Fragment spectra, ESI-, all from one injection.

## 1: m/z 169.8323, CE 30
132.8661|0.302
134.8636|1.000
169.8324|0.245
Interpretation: Reads as inorganic or metal-containing ion. A better scan would help confirm this. Confidence 0.78. RT = 0.1 min

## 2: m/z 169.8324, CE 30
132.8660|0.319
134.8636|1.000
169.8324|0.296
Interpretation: Reads as inorganic or metal-containing ion. A better scan would help confirm this. Confidence 0.78. RT = 0.6 min

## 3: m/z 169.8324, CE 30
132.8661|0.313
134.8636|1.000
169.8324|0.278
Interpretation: Reads as inorganic or metal-containing ion. A better scan would help confirm this. Confidence 0.78. RT = 0.5 min

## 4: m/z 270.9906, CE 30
191.0333|1.000 = C10H7O4- (SO3 lost)
270.9906|0.154 = C10H7O7S- (precursor)
Interpretation: Best ion formula, uncertain: C10H7O7S-. A better scan would help confirm this. Confidence 0.80. RT = 1.0 min

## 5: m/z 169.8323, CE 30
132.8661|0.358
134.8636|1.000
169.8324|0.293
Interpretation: Reads as inorganic or metal-containing ion. A better scan would help confirm this. Confidence 0.78. RT = 0.9 min

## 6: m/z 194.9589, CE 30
59.0124|0.038
115.0019|1.000 = C4H3O4- (SO3 lost)
132.8662|0.031
194.9591|0.251 = C4H3O7S- (precursor)
Interpretation: Best ion formula, uncertain: C4H3O7S-. Confidence 0.75. RT = 1.0 min

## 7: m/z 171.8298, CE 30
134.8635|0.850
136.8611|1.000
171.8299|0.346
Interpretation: Reads as inorganic or metal-containing ion. A better scan would help confirm this. Confidence 0.77. RT = 0.2 min

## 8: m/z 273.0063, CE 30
193.0490|1.000 = C10H9O4- (SO3 lost)
273.0063|0.271 = C10H9O7S- (precursor)
Interpretation: Likely formula C10H10O7S ([M-H]-, ion C10H9O7S-). Confidence 0.74. RT = 0.9 min

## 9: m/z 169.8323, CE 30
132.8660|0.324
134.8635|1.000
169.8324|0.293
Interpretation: Reads as inorganic or metal-containing ion. A better scan would help confirm this. Confidence 0.78. RT = 0.4 min

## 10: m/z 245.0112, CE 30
165.0540|1.000 = C9H9O3- (SO3 lost)
245.0111|0.219 = C9H9O6S- (precursor)
Interpretation: Likely formula C9H10O6S ([M-H]-, ion C9H9O6S-). A better scan would help confirm this. Confidence 0.71. RT = 0.9 min.
Possible structures for C9H10O6S [M-H]- (probability): Paeonol sulfate, COc1ccc(C(C)=O)c(OS(=O)(=O)O)c1 0.15; ethyl 4-hydroxybenzoate sulfate, CCOC(=O)c1ccc(OS(=O)(=O)O)cc1 0.03; something else 0.82

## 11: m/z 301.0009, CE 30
177.0540|0.099 = C10H9O3-
221.0440|1.000 = C11H9O5- (SO3 lost)
301.0009|0.285 = C11H9O8S- (precursor)
Interpretation: Likely formula C11H10O8S ([M-H]-, ion C11H9O8S-). Confidence 0.86. RT = 0.9 min

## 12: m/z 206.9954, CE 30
112.0149|0.203 = C5H4O3-•
127.0383|1.000 = C6H7O3- (SO3 lost)
206.9950|0.100 = C6H7O6S- (precursor)
Interpretation: Best ion formula, uncertain: C6H7O6S-. This ion alone may not settle the call. Confidence 0.84. RT = 1.0 min

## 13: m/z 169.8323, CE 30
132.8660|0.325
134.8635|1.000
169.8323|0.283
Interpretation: Reads as inorganic or metal-containing ion. A better scan would help confirm this. Confidence 0.78. RT = 0.2 min

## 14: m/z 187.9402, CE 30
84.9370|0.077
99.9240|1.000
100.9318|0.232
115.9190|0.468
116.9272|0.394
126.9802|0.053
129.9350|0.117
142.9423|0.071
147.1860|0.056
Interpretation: Reads as inorganic or metal-containing ion. Confidence 0.80. RT = 0.4 min

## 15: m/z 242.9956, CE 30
163.0383|1.000 = C9H7O3- (SO3 lost)
242.9955|0.380 = C9H7O6S- (precursor)
Interpretation: Likely formula C9H8O6S ([M-H]-, ion C9H7O6S-). Confidence 0.86. RT = 1.0 min

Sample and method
Species: Homo sapiens
MS platform: Thermo Q Exactive Plus Orbitrap
Material: jejunum lumen supernatant
Time: time point 16
Method: HILIC, negative mode
Sample metadata: factor: Time point 16
Dataset: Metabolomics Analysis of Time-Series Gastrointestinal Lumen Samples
